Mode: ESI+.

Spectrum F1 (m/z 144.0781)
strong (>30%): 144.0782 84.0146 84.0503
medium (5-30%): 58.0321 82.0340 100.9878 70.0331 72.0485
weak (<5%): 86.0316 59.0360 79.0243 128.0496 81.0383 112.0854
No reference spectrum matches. No confident formula. RT 0.3 min.

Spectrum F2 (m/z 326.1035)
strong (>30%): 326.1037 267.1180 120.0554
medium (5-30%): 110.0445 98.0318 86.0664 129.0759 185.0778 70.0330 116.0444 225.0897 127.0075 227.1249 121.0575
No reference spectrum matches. No confident formula. By mass alone: 120.0554 C6H6N3+. RT 1.5 min.

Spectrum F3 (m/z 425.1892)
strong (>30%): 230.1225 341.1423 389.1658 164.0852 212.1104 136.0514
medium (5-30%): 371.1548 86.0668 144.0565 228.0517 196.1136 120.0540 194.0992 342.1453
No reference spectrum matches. No confident formula. Mass differences fit 2 H2O to 389.1658. RT 1.2 min.

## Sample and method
Organism: Connopus acervatus
Instrument: impact HD
Setting: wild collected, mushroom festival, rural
Extract: methanol
Material: mushroom fruiting body tissue
Dataset: Mount Pisgah Mushrooms 2019 Samples
Tags: Mushrooms, Mount Pisgah
